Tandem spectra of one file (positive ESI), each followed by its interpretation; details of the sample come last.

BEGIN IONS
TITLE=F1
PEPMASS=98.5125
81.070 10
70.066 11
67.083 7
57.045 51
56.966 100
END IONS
No confident match or formula. Eluted at 7.9 min.

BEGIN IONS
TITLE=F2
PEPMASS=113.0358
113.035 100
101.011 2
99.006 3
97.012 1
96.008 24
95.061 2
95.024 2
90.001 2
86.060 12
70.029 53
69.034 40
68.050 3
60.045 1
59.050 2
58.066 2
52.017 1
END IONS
Tentatively Uracil, O=c1cc[nH]c(=O)[nH]1 (C4H4N2O2, [M+H]+). (p = 0.52). Eluted at 7.9 min.
Ranked candidates for C4H4N2O2 [M+H]+: Uracil, O=c1cc[nH]c(=O)[nH]1 52%; not listed 48%
Peak formulas, by exact mass: 113.035: precursor; 96.008: C4H2NO2+ (NH3 lost); 95.024: C4H3N2O+ (H2O lost); 70.029: C3H4NO+ (HNCO lost)

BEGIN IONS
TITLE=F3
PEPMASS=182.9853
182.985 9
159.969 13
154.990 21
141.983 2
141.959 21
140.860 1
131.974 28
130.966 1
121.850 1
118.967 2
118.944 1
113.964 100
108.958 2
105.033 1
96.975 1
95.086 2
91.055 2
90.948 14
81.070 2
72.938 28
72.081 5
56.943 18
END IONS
Reads as inorganic or metal-containing ion. (p = 0.80). Eluted at 7.9 min.

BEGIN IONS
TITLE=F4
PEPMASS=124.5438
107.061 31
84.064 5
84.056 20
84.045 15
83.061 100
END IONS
No confident match or formula. Eluted at 7.9 min.

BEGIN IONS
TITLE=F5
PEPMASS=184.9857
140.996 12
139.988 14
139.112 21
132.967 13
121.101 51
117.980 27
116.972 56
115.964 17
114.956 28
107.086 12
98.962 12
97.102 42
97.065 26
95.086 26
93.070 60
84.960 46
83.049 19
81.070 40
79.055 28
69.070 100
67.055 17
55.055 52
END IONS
Reads as inorganic or metal-containing ion. A better scan would help confirm this. (p = 0.78). Eluted at 7.9 min.

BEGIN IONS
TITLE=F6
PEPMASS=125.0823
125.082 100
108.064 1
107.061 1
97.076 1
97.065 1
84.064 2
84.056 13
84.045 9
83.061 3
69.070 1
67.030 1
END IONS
Low-mass fragments fit 97.076 C5H9N2+, 84.056 C3H6N3+, 84.045 C4H6NO+, 83.061 C4H7N2+, 69.070 C5H9+, 67.030 C3H3N2+. Eluted at 7.9 min.

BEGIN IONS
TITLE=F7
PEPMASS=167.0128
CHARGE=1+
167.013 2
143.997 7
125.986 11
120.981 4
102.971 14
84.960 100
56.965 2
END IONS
Reads as inorganic or metal-containing ion. (p = 0.80). Eluted at 7.9 min.

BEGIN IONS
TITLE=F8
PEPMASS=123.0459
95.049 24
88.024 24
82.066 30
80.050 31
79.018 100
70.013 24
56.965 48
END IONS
Low-mass fragments fit 95.049 C6H7O+, 79.018 C5H3O+. Eluted at 8.0 min.

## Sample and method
Acquired on: Q Exactive Plus
Extract: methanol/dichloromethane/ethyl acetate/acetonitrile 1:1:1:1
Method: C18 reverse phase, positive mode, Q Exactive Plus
Material: backyard soil
State: MO
Setting: city: Blue Springs
Study: Universtiy of Oklahoma USA soils 2019
MassIVE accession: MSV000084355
